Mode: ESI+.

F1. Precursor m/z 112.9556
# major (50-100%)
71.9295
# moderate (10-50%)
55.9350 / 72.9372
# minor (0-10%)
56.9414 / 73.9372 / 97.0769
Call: Reads as inorganic or metal-containing ion. Estimated probability 0.80.

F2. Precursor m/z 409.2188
# major (50-100%)
225.0971 [C9H13N4O3+] / 296.1342 [C12H18N5O4+]
# moderate (10-50%)
278.1244 [C12H16N5O3+]
# minor (0-10%)
166.0609 / 180.0766 [C8H10N3O2+] / 197.1008 / 207.0867 / 208.0699 / 209.1012 / 237.0991 / 297.1402 / 335.1640 / 350.1767 / 409.2151 [precursor]
Call: Ion formula probably C18H29N6O5+. Estimated probability 0.54.

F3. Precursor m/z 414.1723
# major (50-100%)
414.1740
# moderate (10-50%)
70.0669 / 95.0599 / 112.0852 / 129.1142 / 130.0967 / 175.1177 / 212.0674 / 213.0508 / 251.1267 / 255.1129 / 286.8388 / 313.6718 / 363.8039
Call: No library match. Formula: undetermined. Small ions: 130.0967 C5H12N3O+, 95.0599 C5H7N2+.

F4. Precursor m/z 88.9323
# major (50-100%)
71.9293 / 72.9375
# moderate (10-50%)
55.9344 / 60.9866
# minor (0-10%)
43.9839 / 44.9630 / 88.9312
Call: Reads as inorganic or metal-containing ion. Estimated probability 0.80.

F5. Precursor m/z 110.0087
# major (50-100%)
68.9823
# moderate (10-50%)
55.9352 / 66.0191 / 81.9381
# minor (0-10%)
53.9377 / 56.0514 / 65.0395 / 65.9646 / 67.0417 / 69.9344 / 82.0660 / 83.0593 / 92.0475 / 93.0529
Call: Reads as inorganic or metal-containing ion. Estimated probability 0.80.

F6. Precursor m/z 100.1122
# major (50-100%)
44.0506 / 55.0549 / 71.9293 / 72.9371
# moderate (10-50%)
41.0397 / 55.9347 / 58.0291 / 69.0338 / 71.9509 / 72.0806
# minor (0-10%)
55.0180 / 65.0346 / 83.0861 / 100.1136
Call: Ion formula probably C6H14N+. This spectrum alone may not be enough to confirm it. Some main peaks are unassigned, so the spectrum may be mixed.

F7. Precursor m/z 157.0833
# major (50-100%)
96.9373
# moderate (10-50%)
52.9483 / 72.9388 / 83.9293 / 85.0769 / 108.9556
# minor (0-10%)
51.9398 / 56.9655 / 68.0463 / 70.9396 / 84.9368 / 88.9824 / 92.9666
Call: Reads as inorganic or metal-containing ion. Estimated probability 0.80.

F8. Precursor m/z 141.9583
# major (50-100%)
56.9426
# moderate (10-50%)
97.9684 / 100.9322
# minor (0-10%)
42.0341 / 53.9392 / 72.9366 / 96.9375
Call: Reads as inorganic or metal-containing ion. Estimated probability 0.80.

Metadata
Organism: Homo sapiens
MS platform: 6545 Q-TOF LC/MS
Project: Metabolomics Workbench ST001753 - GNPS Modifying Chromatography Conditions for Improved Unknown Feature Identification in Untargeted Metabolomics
